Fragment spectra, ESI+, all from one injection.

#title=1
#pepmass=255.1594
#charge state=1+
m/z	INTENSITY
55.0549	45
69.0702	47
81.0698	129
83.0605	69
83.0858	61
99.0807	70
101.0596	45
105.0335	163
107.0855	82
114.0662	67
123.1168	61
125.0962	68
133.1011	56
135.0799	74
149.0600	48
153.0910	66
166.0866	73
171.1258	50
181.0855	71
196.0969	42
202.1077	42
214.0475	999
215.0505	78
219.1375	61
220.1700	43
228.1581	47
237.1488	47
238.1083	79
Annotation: Tentative composition C14H23O4+. Much of the strong signal is not assigned to this ion. It comes off at 117 s.

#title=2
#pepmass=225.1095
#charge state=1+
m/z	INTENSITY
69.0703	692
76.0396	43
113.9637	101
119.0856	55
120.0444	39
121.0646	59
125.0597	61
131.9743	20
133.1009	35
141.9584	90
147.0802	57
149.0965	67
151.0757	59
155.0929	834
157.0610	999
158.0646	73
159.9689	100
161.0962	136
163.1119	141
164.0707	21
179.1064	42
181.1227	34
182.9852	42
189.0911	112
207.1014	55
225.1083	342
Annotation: Tentative composition C10H18NaO4+. This ion alone may not settle the call. It comes off at 115 s.

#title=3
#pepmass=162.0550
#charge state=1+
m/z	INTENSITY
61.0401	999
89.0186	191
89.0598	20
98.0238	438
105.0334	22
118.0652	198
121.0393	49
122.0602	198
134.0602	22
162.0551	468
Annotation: Ion formula C9H8NO2+; adduct and structure open. This ion alone may not settle the call. It comes off at 119 s.

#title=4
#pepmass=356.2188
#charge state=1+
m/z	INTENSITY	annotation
85.0287	67	C4H5O2+
95.0603	63	C5H7N2+
110.0714	193	C5H8N3+
113.0234	45	C5H5O3+
131.0340	35	C5H7O4+
141.0181	32
152.0818	100	C7H10N3O+
156.0771	56	C6H10N3O2+
159.0289	18
164.0708	853	C9H10NO2+ loss of C8H20N2O3
180.0773	18
181.0836	29
198.0872	42	C8H12N3O3+ loss of C9H18O2
253.1911	49	C14H25N2O2+ loss of C3H5NO3
268.2017	249	C14H26N3O2+ loss of C3H4O3
269.2041	44
310.2116	119	C16H28N3O3+ loss of CH2O2
311.2165	35
314.2069	121	C15H28N3O4+ loss of C2H2O
315.2108	18
338.2079	34	C17H28N3O4+ loss of H2O
340.1031	371
356.2184	999	C17H30N3O5+ (precursor)
Annotation: Ion C17H30N3O5+, likely [M+H]+ of C17H29N3O5; structure open. Likely class: Carboxylic acids and derivatives. (p = 0.81). It comes off at 115 s.
Ranked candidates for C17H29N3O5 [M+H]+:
0.36 N(alpha)-acetyl-N(tele)-(1,4-dihydroxynonan-3-yl)-histidine, CCCCCC(O)C(CCO)n1cnc(CC(NC(C)=O)C(=O)O)c1
0.64 not listed

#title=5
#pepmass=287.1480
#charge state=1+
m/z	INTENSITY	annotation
60.0448	125
67.0547	98	C5H7+
79.0544	90	C6H7+
87.0443	120	C4H7O2+
93.0698	451	C7H9+ loss of C7H14O6
97.0643	240	C6H9O+ loss of C8H14O5
121.0647	146	C8H9O+ loss of C6H14O5
125.0596	337	C7H9O2+ loss of C7H14O4
128.0706	381
131.0860	111	C10H11+ loss of C4H12O6
139.0756	109	C8H11O2+ loss of C6H12O4
165.0753	99	C6H13O5+ loss of C8H10O
166.0867	331
169.1017	317	C13H13+ loss of CH10O6
187.1122	647	C13H15O+ loss of CH8O5
191.1068	300	C12H15O2+ loss of C2H8O4
205.1223	856	C13H17O2+ loss of CH6O4
209.1163	100	C12H17O3+ loss of C2H6O3
215.1066	149	C14H15O2+ loss of H8O4
223.1334	506	C13H19O3+ loss of CH2O2 + H2O
233.1178	999	C14H17O3+ loss of 3 H2O
234.1211	97
251.1282	878	C14H19O4+ loss of 2 H2O
252.1317	124
270.1379	91
270.1699	169
271.1283	413
287.1461	139	C14H23O6+ (precursor)
Annotation: Ion C14H23O6+, likely [M+H]+ of C14H22O6; structure open. (p = 0.73). It comes off at 116 s.

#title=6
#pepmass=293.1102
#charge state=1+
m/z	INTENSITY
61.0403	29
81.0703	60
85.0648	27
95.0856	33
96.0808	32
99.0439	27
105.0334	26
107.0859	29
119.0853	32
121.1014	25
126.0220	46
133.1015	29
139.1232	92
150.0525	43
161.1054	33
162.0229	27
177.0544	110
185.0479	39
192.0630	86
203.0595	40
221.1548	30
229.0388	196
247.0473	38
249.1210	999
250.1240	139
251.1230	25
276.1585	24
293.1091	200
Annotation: Neutral losses: CO2 to 249.1210. By mass alone: 139.1232 C8H15N2+, 81.0703 C6H9+. No formula scored well. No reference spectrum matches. It comes off at 118 s.

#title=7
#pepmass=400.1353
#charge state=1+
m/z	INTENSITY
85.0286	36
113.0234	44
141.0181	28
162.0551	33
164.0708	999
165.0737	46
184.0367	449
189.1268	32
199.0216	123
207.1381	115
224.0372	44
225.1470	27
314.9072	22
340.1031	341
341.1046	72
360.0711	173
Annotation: Tentative formulas, best first: C16H22N3O9+ (79% of fragment height). If C16H22N3O9+: peaks explained: 340.1031 C15H18NO8+, 207.1381 C13H19O2+, 164.0708 C9H10NO2+, 113.0234 C5H5O3+. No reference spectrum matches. It comes off at 117 s.

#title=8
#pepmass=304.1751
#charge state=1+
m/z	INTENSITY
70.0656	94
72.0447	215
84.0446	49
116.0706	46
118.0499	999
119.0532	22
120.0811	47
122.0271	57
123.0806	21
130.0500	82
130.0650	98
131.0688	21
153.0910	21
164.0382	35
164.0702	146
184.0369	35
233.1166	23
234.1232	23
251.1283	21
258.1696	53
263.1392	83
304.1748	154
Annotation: Tentative formulas, best first: C14H26NO6+ (78% of fragment height). Top candidate: [M+H]+ of C14H25NO6. If C14H26NO6+: assigned ions: 258.1696 C13H24NO4+, 164.0702 C9H10NO2+, 130.0650 C9H8N+, 130.0500 C5H8NO3+, 120.0811 C8H10N+, 118.0499 C4H8NO3+, 116.0706 C5H10NO2+, 84.0446 C4H6NO+, 72.0447 C3H6NO+, 70.0656 C4H8N+. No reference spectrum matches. It comes off at 112 s.

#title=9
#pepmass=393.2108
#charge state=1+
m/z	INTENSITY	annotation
65.0301	40
85.0287	92	C4H5O2+
87.0129	36
95.0855	51	C7H11+
99.0440	57	C5H7O2+
107.0858	70	C8H11+
121.1018	61	C9H13+
142.9389	86
181.0857	158	C10H13O3+
221.0410	55
328.2134	43
360.0610	41
393.2103	999	C16H34NaO9+ (precursor)
Annotation: Likely Octaethylene glycol, OCCOCCOCCOCCOCCOCCOCCOCCO (C16H34O9, [M+Na]+). This ion alone may not settle the call. (p = 0.75). It comes off at 120 s.

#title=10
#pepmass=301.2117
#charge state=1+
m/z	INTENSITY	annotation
70.0655	105	C4H8N+
81.0699	42	C6H9+
84.0810	354	C5H10N+
99.0805	52	C6H11O+
114.0551	100	C5H8NO2+ loss of C10H21NO2
116.0708	104	C5H10NO2+ loss of C10H19NO2
123.1167	35	C9H15+ loss of C6H14N2O4
126.0915	60	C7H12NO+ loss of C8H17NO3
130.0654	56	C9H8N+ loss of C6H21NO4
130.0864	193	C6H12NO2+ loss of C9H17NO2
132.0808	122	C9H10N+ loss of C6H19NO4
143.0940	97
144.0809	85	C10H10N+ loss of C5H19NO4
159.0919	511	C10H11N2+ loss of C5H18O4
170.0600	168
172.0757	33
172.0974	36	C8H14NO3+ loss of C7H15NO
189.1241	36	C8H17N2O3+ loss of C7H12O
193.1383	68
196.1695	379	C12H22NO+ loss of C3H7NO3
197.1726	60
202.1074	42	C9H16NO4+ loss of C6H13N
216.1232	50	C10H18NO4+ loss of C5H11N
241.1911	170	C13H25N2O2+ loss of C2H4O2
250.1546	46
259.2010	102	C13H27N2O3+ loss of C2H2O
285.1230	368
301.2116	999	C15H29N2O4+ (precursor)
Annotation: Ion C15H29N2O4+, likely [M+H]+ of C15H28N2O4; structure open. (p = 0.83). It comes off at 120 s.
Ranked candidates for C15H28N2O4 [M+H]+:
0.15 CCCCCCC(=O)NCCCCC(NC(C)=O)C(=O)O (in silico)
0.03 CCCCCCC(=O)NC(CCCCNC(C)=O)C(=O)O (in silico)
0.82 not listed

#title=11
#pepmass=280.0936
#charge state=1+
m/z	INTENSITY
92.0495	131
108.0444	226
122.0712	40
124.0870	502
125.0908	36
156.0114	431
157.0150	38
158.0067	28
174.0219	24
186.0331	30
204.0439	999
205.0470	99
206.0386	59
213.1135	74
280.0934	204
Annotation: By mass alone: 124.0870 C6H10N3+, 92.0495 C6H6N+. No formula scored well. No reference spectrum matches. It comes off at 118 s.

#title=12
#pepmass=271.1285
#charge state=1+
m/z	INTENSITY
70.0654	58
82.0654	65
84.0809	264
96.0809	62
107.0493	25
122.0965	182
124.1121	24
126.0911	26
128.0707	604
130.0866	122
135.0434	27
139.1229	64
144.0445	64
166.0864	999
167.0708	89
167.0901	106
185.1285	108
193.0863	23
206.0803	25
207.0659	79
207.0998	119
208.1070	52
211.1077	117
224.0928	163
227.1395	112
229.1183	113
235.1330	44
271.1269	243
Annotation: Neutral losses: C2H2O to 229.1183, CO2 to 227.1395, C2H4O2 to 211.1077, C3H2O3 to 185.1285. By mass alone: 139.1229 C8H15N2+, 130.0866 C6H12NO2+, 128.0707 C6H10NO2+, 122.0965 C8H12N+, 96.0809 C6H10N+, 84.0809 C5H10N+, 82.0654 C5H8N+, 70.0654 C4H8N+. Tentative formulas, best first: C12H19N2O5+ (88% of fragment height). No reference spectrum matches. It comes off at 119 s.

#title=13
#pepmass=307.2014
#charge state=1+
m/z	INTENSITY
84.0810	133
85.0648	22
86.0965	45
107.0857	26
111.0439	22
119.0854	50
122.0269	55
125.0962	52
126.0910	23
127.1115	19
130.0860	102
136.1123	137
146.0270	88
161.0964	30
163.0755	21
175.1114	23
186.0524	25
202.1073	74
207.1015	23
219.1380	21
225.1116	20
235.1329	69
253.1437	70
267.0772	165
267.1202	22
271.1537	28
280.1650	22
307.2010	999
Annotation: By mass alone: 136.1123 C9H14N+, 125.0962 C8H13O+, 119.0854 C9H11+, 107.0857 C8H11+, 86.0965 C5H12N+, 84.0810 C5H10N+. No formula scored well. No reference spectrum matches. It comes off at 113 s.

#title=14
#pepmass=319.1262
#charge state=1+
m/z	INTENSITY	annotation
77.0058	42
81.0699	15	C6H9+
82.0654	14	C5H8N+
84.0809	18	C5H10N+
94.0321	49
122.0600	24	C7H8NO+ loss of C7H12NNaO4
128.0702	9
134.0963	19	C9H12N+ loss of C5H8NNaO5
146.0965	21	C10H12N+ loss of C4H8NNaO5
148.1121	51	C10H14N+ loss of C4H6NNaO5
175.1233	78	C11H15N2+ loss of C3H5NaO5
191.1178	26	C11H15N2O+ loss of C3H5NaO4
192.1017	19	C11H14NO2+ loss of C3H6NNaO3
213.0995	28	C11H14N2NaO+ loss of C3H6O4
215.1161	22	C11H16N2NaO+ loss of C3H4O4
219.1127	27	C12H15N2O2+ loss of C2H5NaO3
219.1379	17
231.1105	80	C11H16N2NaO2+ loss of C3H4O3
232.0946	40	C11H15NNaO3+ loss of C3H5NO2
237.1236	49	C12H17N2O3+ loss of C2H3NaO2
251.1393	15	C13H19N2O3+ loss of CHNaO2
257.1259	42	C13H18N2NaO2+ loss of CH2O3
277.1143	9
279.0849	12
279.1332	60
301.1155	306	C14H18N2NaO4+ loss of H2O
302.1180	53
319.1264	999	C14H20N2NaO5+ (precursor)
Annotation: Ion C14H20N2NaO5+, likely [M+Na]+ of C14H20N2O5; structure open. Likely class: Carboxylic acids and derivatives. (p = 0.86). It comes off at 120 s.
Ranked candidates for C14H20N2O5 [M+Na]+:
0.16 CC(=O)NC(CCCCn1c(C=O)ccc1CO)C(=O)O (in silico)
0.07 CC=CC1CC(C(=O)O)N2C(=O)CC(O)C(NC(C)=O)C12
0.03 CC(=O)NC(CCCC[n+]1cc([O-])ccc1CO)C(=O)O
0.74 not listed

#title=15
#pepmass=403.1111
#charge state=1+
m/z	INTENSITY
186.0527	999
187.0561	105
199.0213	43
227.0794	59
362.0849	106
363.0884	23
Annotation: Tentative formulas, best first: C17H20N2NaO8+ (94% of fragment height). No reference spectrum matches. It comes off at 116 s.

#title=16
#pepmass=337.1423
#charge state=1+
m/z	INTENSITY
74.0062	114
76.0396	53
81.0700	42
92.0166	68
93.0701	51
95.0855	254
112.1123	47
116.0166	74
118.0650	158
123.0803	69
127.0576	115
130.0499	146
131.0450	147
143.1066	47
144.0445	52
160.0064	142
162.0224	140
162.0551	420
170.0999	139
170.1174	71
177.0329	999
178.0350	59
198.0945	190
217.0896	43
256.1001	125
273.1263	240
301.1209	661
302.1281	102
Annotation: Neutral losses: 2 H2O to 301.1209, CH2O2 + H2O to 273.1263. By mass alone: 130.0499 C5H8NO3+, 118.0650 C8H8N+, 95.0855 C7H11+, 93.0701 C7H9+, 76.0396 C2H6NO2+. Tentative formulas, best first: C13H25N2O6S+ (100% of fragment height). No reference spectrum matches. It comes off at 119 s.

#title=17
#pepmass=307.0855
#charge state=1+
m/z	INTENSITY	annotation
61.0401	12
67.0547	13	C5H7+
84.0444	13	C4H6NO+
93.0336	27	C6H5O+
109.1012	29
120.0444	43	C7H6NO+ loss of C6H9N3O2S
122.0273	38	C3H8NO2S+ loss of C10H7N3O
123.0794	69	C6H9N3+•
124.0871	251	C6H10N3+ loss of C7H5NO3S
125.0968	12
130.0500	97	C5H8NO3+ loss of C8H7N3S
135.0808	12
136.0395	78	C7H6NO2+ loss of C6H9N3OS
138.0549	29	C7H8NO2+ loss of C6H7N3OS
148.0510	73	C7H6N3O+ loss of C6H9NO2S
161.0963	13	C11H13O+ loss of C2H2N4O2S
164.0375	32	C5H10NO3S+ loss of C8H5N3
184.0063	203	C7H6NO3S+ loss of C6H9N3
185.0103	16
189.0911	13
199.0962	13
204.0439	306	C6H10N3O3S+ loss of C7H5N
205.0467	13
241.1087	89	C13H13N4O+ loss of H2O2S
242.1108	12
253.1440	12
267.1207	47
307.0853	999	C13H15N4O3S+ (precursor)
Annotation: Likely Cc1cc(C)nc(NS(=O)(=O)c2ccc(NC=O)cc2)n1 (C13H14N4O3S, [M+H]+). Likely class: Benzene and substituted derivatives. (p = 0.70). It comes off at 118 s.
Ranked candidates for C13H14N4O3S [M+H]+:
0.70 Cc1cc(C)nc(NS(=O)(=O)c2ccc(NC=O)cc2)n1
0.30 not listed

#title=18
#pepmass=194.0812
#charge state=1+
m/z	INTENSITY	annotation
58.0657	31
61.0401	27
76.0396	787	C2H6NO2+ loss of C8H6O
89.0599	40	C4H9O2+ loss of C6H3NO
91.0543	999	C7H7+ loss of C3H5NO3
91.9278	31
92.0575	80
105.0333	28
105.0697	22
120.0442	33
133.0652	90	C9H9O+ loss of CH3NO2
133.1012	529
134.1045	48
135.0441	96	C8H7O2+ loss of C2H5NO
138.0544	21
138.0658	24
147.0638	86
149.0709	25
153.0660	51
154.0498	24
164.0219	22
175.1117	35
184.0182	22
194.0810	29	C10H12NO3+ (precursor)
Annotation: Tentatively Phenylacetylglycine, O=C(O)CNC(=O)Cc1ccccc1 (C10H11NO3, [M+H]+). Likely class: Carboxylic acids and derivatives. (p = 0.65). It comes off at 113 s.
Ranked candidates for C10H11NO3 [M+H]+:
0.65 Phenylacetylglycine, O=C(O)CNC(=O)Cc1ccccc1
0.35 not listed

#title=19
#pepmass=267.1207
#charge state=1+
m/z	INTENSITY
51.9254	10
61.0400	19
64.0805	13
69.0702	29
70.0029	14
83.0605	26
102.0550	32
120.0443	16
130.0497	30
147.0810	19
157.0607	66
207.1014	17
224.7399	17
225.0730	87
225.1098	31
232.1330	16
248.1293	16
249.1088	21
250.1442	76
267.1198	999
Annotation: Tentative composition C12H20NaO5+. This ion alone may not settle the call. It comes off at 116 s.

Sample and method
Organism or sample type: Rattus norvegicus
MS platform: Q Exactive
Preparation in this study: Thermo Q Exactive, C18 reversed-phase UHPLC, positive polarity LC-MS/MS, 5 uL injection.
Run details: material: urine; method: C18 RP-UHPLC, Q Exactive, positive mode
